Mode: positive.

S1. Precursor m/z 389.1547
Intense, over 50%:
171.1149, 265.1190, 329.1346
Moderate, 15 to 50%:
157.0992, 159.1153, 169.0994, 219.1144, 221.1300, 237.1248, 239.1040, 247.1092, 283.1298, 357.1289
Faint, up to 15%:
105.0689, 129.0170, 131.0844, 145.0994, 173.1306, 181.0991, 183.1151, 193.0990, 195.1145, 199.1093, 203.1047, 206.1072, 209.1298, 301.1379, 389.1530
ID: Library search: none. Formula: undetermined. Losses from the precursor: CH4O to 357.1289, C2H4O2 to 329.1346. Retention 152 s.

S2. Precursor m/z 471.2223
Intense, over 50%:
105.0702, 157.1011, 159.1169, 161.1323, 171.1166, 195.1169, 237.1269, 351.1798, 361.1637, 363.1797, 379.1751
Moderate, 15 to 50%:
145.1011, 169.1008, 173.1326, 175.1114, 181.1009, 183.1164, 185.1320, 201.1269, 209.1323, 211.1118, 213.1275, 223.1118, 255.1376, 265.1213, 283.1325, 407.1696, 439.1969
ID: Tentative composition C23H35O10+. Retention 170 s.
Annotated peaks: m/z 105.0702 C8H9+ | m/z 145.1011 C11H13+ | m/z 157.1011 C12H13+ | m/z 159.1169 C12H15+ | m/z 161.1323 C12H17+ | m/z 169.1008 C13H13+ | m/z 171.1166 C13H15+ | m/z 173.1326 C13H17+ | m/z 175.1114 C12H15O+ | m/z 181.1009 C14H13+ | m/z 183.1164 C14H15+ | m/z 185.1320 C14H17+ | m/z 195.1169 C15H15+ | m/z 201.1269 C14H17O+ | m/z 209.1323 C16H17+ | m/z 211.1118 C15H15O+ | m/z 213.1275 C15H17O+ | m/z 223.1118 C16H15O+ | m/z 237.1269 C17H17O+ | m/z 255.1376 C17H19O2+ | m/z 351.1798 C19H27O6+ | m/z 361.1637 C20H25O6+ | m/z 363.1797 C20H27O6+ | m/z 379.1751 C20H27O7+ loss of C3H8O3 | m/z 407.1696 C21H27O8+ loss of C2H8O2 | m/z 439.1969 C22H31O9+ loss of CH4O

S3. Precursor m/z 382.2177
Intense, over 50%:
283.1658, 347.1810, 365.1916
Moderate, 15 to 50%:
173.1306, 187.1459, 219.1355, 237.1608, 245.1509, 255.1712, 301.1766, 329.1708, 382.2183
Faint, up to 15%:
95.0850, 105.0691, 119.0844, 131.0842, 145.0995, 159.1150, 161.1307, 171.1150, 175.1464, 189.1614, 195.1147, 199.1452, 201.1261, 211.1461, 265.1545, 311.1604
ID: Tentative composition C18H33NNaO6+. This ion alone may not settle the call. Retention 156 s.
Annotated peaks: m/z 95.0850 C7H11+ | m/z 201.1261 C12H18NaO+ | m/z 219.1355 C12H20NaO2+ | m/z 245.1509 C14H22NaO2+ | m/z 382.2183 C18H33NNaO6+ (precursor)

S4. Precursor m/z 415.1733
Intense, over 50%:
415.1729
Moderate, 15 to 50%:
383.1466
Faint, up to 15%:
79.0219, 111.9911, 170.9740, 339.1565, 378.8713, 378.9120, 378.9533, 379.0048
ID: Tentative composition C21H28NaO7+. Retention 166 s.
Annotated peaks: m/z 383.1466 C20H24NaO6+ loss of CH4O | m/z 415.1729 C21H28NaO7+ (precursor)

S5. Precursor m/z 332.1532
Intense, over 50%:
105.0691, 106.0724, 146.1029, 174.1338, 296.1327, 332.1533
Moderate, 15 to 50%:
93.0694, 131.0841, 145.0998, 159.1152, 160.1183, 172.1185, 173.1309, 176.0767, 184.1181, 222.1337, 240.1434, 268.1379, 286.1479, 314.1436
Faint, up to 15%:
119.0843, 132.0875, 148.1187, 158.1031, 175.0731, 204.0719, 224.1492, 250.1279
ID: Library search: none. Formula: undetermined. Losses from the precursor: H2O to 314.1436, 2 H2O to 296.1327, CH2O2 to 286.1479, CH2O2 + H2O to 268.1379. Fragments with one fitting formula: 172.1185 C6H14N5O+. Retention 152 s.

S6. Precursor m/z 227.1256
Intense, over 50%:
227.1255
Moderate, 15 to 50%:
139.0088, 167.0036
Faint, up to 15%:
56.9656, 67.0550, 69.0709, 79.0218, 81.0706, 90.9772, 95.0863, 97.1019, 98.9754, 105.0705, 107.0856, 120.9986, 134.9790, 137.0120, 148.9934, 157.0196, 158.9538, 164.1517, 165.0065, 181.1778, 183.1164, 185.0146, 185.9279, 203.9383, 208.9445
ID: Tentative composition C10H20NaO4+. The call may need more than this one scan. Retention 164 s.

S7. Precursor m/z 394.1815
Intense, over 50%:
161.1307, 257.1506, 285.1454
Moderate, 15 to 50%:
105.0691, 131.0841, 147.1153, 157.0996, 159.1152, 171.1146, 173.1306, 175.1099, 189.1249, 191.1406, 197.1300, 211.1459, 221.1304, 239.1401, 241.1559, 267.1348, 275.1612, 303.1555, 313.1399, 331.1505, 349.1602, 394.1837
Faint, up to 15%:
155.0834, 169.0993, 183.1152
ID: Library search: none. Formula: undetermined. Losses from the precursor: CH3NO to 349.1602. Retention 155 s.

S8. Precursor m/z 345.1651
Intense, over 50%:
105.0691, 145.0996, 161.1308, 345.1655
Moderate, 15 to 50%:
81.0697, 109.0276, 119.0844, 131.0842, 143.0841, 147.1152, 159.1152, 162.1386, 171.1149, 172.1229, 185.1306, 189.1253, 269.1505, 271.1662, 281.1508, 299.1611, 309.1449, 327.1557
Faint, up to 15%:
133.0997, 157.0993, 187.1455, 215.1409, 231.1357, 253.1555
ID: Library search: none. Candidate ion formulas, none certain: C18H26NaO5+ 0.15. Losses from the precursor: H2O to 327.1557, CH2O2 to 299.1611, CH2O2 + H2O to 281.1508, C2H2O3 to 271.1662. Retention 156 s.

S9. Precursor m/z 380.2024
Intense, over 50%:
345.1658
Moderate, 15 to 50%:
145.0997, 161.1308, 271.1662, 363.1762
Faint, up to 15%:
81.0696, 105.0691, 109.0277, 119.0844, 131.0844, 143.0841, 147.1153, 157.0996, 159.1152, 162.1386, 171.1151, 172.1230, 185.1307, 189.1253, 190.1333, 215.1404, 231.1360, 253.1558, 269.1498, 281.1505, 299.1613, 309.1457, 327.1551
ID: Tentative composition C18H31NNaO6+. This ion alone may not settle the call. Retention 156 s.
Annotated peaks: m/z 189.1253 C11H18NaO+ | m/z 215.1404 C13H20NaO+ | m/z 231.1360 C13H20NaO2+ | m/z 271.1662 C16H24NaO2+ | m/z 363.1762 C18H28NaO6+ loss of NH3

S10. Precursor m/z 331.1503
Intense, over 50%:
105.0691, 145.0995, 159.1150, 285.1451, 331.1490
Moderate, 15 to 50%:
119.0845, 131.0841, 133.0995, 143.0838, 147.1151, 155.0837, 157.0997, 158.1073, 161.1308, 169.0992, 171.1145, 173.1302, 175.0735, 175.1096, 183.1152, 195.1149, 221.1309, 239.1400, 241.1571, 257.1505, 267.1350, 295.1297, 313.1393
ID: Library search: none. Candidate ion formulas, none certain: C17H24NaO5+ 0.21. Losses from the precursor: H2O to 313.1393, CH2O2 to 285.1451, CH2O2 + H2O to 267.1350, C2H2O3 to 257.1505. Retention 155 s.

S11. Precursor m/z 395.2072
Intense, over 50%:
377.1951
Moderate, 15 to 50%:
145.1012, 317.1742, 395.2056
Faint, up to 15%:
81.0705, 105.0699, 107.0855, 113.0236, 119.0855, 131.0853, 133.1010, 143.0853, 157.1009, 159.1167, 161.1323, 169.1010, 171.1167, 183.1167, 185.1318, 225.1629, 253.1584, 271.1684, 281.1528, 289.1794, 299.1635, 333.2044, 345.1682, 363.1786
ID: Likely formula C21H30O7 ([M+H]+, ion C21H31O7+). Retention 166 s.
Annotated peaks: m/z 81.0705 C6H9+ | m/z 105.0699 C8H9+ | m/z 107.0855 C8H11+ | m/z 113.0236 C5H5O3+ | m/z 119.0855 C9H11+ | m/z 131.0853 C10H11+ | m/z 133.1010 C10H13+ | m/z 143.0853 C11H11+ | m/z 145.1012 C11H13+ | m/z 157.1009 C12H13+ | m/z 159.1167 C12H15+ | m/z 161.1323 C12H17+ | m/z 169.1010 C13H13+ | m/z 171.1167 C13H15+ | m/z 183.1167 C14H15+ | m/z 185.1318 C14H17+ | m/z 225.1629 C17H21+ | m/z 253.1584 C18H21O+ | m/z 271.1684 C18H23O2+ | m/z 281.1528 C19H21O2+ | m/z 289.1794 C18H25O3+ | m/z 299.1635 C19H23O3+ loss of C2H8O4 | m/z 317.1742 C19H25O4+ loss of C2H6O3 | m/z 333.2044 C20H29O4+ loss of CH2O3 | m/z 345.1682 C20H25O5+ loss of CH6O2 | m/z 363.1786 C20H27O6+ loss of CH4O | m/z 377.1951 C21H29O6+ loss of H2O | m/z 395.2056 C21H31O7+ (precursor)

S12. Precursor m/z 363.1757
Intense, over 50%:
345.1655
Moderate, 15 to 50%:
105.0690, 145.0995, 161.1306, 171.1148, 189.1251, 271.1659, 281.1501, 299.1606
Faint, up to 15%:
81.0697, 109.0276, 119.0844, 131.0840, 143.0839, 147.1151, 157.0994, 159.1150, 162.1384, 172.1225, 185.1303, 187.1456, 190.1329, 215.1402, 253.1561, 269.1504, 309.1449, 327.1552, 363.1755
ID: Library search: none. Candidate ion formulas, none certain: C18H28NaO6+ 0.56. The first would be C18H28O6 as [M+Na]+. Under C18H28NaO6+: assigned ions: 345.1655 C18H26NaO5+, 299.1606 C17H24NaO3+, 271.1659 C16H24NaO2+, 269.1504 C16H22NaO2+, 253.1561 C16H22NaO+, 215.1402 C13H20NaO+, 189.1251 C11H18NaO+, 81.0697 C6H9+. Losses from the precursor: H2O to 345.1655, 2 H2O to 327.1552, 3 H2O to 309.1449, CH2O2 + H2O to 299.1606. Retention 156 s.

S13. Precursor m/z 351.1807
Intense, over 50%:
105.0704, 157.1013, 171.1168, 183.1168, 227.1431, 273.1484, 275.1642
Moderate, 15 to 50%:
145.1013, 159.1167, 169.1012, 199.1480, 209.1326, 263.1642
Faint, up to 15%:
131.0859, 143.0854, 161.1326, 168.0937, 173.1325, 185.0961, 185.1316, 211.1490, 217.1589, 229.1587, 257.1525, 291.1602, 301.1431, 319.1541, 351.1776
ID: Likely formula C19H26O6 ([M+H]+, ion C19H27O6+). Retention 161 s.
Annotated peaks: m/z 105.0704 C8H9+ | m/z 131.0859 C10H11+ | m/z 143.0854 C11H11+ | m/z 145.1013 C11H13+ | m/z 157.1013 C12H13+ | m/z 159.1167 C12H15+ | m/z 161.1326 C12H17+ | m/z 169.1012 C13H13+ | m/z 171.1168 C13H15+ | m/z 173.1325 C13H17+ | m/z 183.1168 C14H15+ | m/z 185.0961 C13H13O+ | m/z 185.1316 C14H17+ | m/z 199.1480 C15H19+ | m/z 209.1326 C16H17+ | m/z 211.1490 C16H19+ | m/z 217.1589 C15H21O+ | m/z 227.1431 C16H19O+ | m/z 229.1587 C16H21O+ | m/z 257.1525 C17H21O2+ loss of C2H6O4 | m/z 263.1642 C16H23O3+ loss of C3H4O3 | m/z 273.1484 C17H21O3+ loss of C2H6O3 | m/z 275.1642 C17H23O3+ loss of C2H4O3 | m/z 291.1602 C17H23O4+ loss of C2H4O2 | m/z 301.1431 C18H21O4+ loss of CH6O2 | m/z 319.1541 C18H23O5+ loss of CH4O | m/z 351.1776 C19H27O6+ (precursor)

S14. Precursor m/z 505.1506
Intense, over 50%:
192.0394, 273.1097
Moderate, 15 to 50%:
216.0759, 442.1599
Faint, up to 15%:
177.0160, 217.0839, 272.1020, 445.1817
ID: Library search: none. Candidate ion formulas, none certain: C23H30NaO9S+ 0.09. Retention 164 s.

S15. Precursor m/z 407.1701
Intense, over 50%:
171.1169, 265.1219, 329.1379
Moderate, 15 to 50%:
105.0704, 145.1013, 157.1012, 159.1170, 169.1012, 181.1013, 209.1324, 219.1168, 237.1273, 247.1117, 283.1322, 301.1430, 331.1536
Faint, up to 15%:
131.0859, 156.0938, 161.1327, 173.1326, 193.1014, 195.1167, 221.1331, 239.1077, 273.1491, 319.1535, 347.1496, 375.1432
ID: Likely formula C21H26O8 ([M+H]+, ion C21H27O8+). Retention 159 s.
Annotated peaks: m/z 105.0704 C8H9+ | m/z 131.0859 C10H11+ | m/z 145.1013 C11H13+ | m/z 157.1012 C12H13+ | m/z 159.1170 C12H15+ | m/z 161.1327 C12H17+ | m/z 169.1012 C13H13+ | m/z 171.1169 C13H15+ | m/z 173.1326 C13H17+ | m/z 181.1013 C14H13+ | m/z 193.1014 C15H13+ | m/z 195.1167 C15H15+ | m/z 209.1324 C16H17+ | m/z 219.1168 C17H15+ | m/z 221.1331 C17H17+ | m/z 237.1273 C17H17O+ | m/z 239.1077 C16H15O2+ | m/z 247.1117 C18H15O+ | m/z 265.1219 C18H17O2+ | m/z 273.1491 C17H21O3+ | m/z 283.1322 C18H19O3+ | m/z 301.1430 C18H21O4+ | m/z 319.1535 C18H23O5+ loss of C3H4O3 | m/z 329.1379 C19H21O5+ loss of C2H6O3 | m/z 331.1536 C19H23O5+ loss of C2H4O3 | m/z 347.1496 C19H23O6+ loss of C2H4O2 | m/z 375.1432 C20H23O7+ loss of CH4O

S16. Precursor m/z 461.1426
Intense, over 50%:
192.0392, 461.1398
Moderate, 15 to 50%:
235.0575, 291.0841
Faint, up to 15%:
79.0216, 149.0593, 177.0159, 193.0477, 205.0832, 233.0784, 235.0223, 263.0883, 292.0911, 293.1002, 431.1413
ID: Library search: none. Candidate ion formulas, none certain: C21H26NaO10+ 0.50. The first would be C21H26O10 as [M+Na]+. Under C21H26NaO10+: fragment formulas: 291.0841 C13H16NaO6+, 263.0883 C12H16NaO5+, 235.0575 C10H12NaO5+, 235.0223 C9H8NaO6+, 233.0784 C11H14NaO4+, 205.0832 C10H14NaO3+, 177.0159 C7H6NaO4+. Retention 159 s.

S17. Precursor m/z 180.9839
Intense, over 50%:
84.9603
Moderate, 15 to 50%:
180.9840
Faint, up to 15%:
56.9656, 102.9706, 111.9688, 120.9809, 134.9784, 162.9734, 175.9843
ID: Reads as inorganic or metal-containing ion. Retention 167 s.

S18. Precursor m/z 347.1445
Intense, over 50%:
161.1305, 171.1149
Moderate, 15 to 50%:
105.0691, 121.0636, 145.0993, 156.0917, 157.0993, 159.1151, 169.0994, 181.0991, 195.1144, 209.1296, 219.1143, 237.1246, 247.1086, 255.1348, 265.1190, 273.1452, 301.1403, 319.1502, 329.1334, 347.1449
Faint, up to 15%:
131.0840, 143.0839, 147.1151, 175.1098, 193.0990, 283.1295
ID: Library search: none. Candidate ion formulas, none certain: C12H24N2NaO8+ 0.09. Losses from the precursor: CO to 319.1502, CH2O2 to 301.1403, C2H2O3 to 273.1452, C6H8O6 to 171.1149. Retention 151 s.

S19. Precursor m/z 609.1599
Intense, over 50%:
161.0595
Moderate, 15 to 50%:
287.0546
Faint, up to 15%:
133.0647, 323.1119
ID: [M+H]+ of C31H28O13; a weak lead is COc1ccc(C=CC(=O)OCC2OC(Oc3c(-c4ccc(O)cc4)oc4cc(O)cc(O)c4c3=O)C(O)C(O)C2O)cc1 or something close to it. Retention 167 s.
Ranked candidates for C31H28O13 [M+H]+: COc1ccc(C=CC(=O)OCC2OC(Oc3c(-c4ccc(O)cc4)oc4cc(O)cc(O)c4c3=O)C(O)C(O)C2O)cc1, p=0.21 | not listed, p=0.79
Annotated peaks: m/z 133.0647 C9H9O+ | m/z 161.0595 C10H9O2+ | m/z 287.0546 C15H11O6+ | m/z 323.1119 C16H19O7+

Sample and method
Organism or sample type: Tabernaemontana coffeoides
MS platform: Q Exactive
This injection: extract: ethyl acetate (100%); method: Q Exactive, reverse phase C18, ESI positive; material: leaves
Study: sdiv ecometabolomics toydataset
Accession: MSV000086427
